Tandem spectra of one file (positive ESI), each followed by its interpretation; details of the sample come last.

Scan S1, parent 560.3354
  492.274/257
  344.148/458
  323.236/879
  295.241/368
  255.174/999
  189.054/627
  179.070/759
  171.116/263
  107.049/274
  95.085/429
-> Tentative composition C35H46NO5+. This scan alone may not settle the call. Estimated probability 0.76. tR 8.2 min.
Peak formulas, by exact mass: m/z 95.085 C7H11+; m/z 107.049 C7H7O+; m/z 171.116 C13H15+; m/z 179.070 C10H11O3+; m/z 189.054 C11H9O3+; m/z 255.174 C18H23O+; m/z 295.241 C22H31+; m/z 323.236 C23H31O+; m/z 344.148 C19H22NO5+; m/z 492.274 C30H38NO5+

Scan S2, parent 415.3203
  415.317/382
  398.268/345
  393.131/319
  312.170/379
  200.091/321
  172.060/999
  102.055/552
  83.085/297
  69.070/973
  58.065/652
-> Composition C27H43O3+; not identified further. This scan alone may not settle the call. Much of the strong signal is not assigned to this ion. tR 8.2 min.

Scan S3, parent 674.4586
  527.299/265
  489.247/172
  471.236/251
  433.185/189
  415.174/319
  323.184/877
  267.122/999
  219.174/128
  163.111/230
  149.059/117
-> [M+NH4]+ of C39H60O8, probably CC(C)(C)c1cc(CCC(=O)OCC(CO)(CO)COC(=O)CCc2cc(C(C)(C)C)c(O)c(C(C)(C)C)c2)cc(C(C)(C)C)c1O. Likely class: Benzene and substituted derivatives. Estimated probability 0.77. tR 8.2 min.
Structure candidates for C39H60O8 [M+NH4]+, most likely first: 77% CC(C)(C)c1cc(CCC(=O)OCC(CO)(CO)COC(=O)CCc2cc(C(C)(C)C)c(O)c(C(C)(C)C)c2)cc(C(C)(C)C)c1O; 23% not listed
Peak formulas, by exact mass: m/z 149.059 C9H9O2+; m/z 163.111 C11H15O+; m/z 219.174 C15H23O+ (piece *Cc1cc(C(C)(C)C)c(O)c(C(C)(C)C)c1); m/z 267.122 C14H19O5+; m/z 323.184 C18H27O5+; m/z 433.185 C23H29O8+; m/z 489.247 C27H37O8+

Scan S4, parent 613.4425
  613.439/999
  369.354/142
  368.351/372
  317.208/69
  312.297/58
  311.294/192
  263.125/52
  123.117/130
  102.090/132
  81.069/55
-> Tentative composition C36H62NaO6+. Another ion of the same compound would help confirm this. tR 8.2 min.

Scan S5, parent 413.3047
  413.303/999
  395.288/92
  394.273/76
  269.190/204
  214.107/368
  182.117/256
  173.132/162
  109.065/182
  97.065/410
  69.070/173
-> Tentative composition C27H41O3+. Estimated probability 0.57. tR 8.2 min.
Structure candidates for C27H40O3 [M+H]+, most likely first: 44% spirost-4-en-3-one, CC1CCC2(OC1)OC1CC3C4CCC5=CC(=O)CCC5(C)C4CCC3(C)C1C2C; 56% not listed
Peak formulas, by exact mass: m/z 69.070 C5H9+; m/z 97.065 C6H9O+; m/z 109.065 C7H9O+; m/z 173.132 C13H17+; m/z 269.190 C19H25O+; m/z 413.303 C27H41O3+ (precursor)

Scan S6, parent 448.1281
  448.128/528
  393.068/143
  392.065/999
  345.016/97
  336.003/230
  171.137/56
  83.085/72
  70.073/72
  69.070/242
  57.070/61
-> Losses from the precursor: C4H8 to 392.065. Fragments with one fitting formula: 171.137 C10H19O2+, 83.085 C6H11+, 69.070 C5H9+, 57.070 C4H9+. Formula: undetermined. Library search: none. tR 8.2 min.

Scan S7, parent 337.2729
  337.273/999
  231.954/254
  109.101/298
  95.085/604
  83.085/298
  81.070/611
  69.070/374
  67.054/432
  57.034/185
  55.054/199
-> Tentatively the lipid MG 18:2 (C21H38O4, [M+H-H2O]+). Estimated probability 0.69. tR 8.2 min.
Peak formulas, by exact mass: m/z 55.054 C4H7+; m/z 57.034 C3H5O+; m/z 67.054 C5H7+; m/z 69.070 C5H9+; m/z 81.070 C6H9+; m/z 83.085 C6H11+; m/z 95.085 C7H11+; m/z 109.101 C8H13+; m/z 337.273 C21H37O3+ (precursor)

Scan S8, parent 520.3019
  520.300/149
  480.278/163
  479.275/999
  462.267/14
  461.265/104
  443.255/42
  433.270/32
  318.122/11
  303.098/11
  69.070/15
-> Tentative formulas, best first: C25H47NO8P+ 0.41. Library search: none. tR 8.2 min.

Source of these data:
Source: Alternaria
Acquired on: Q Exactive
Extract: ethyl acetate
Time: 3 weeks
Method: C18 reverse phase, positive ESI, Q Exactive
Material: fungal culture extract
Study: Chemical and Genetic Fungal Diversity
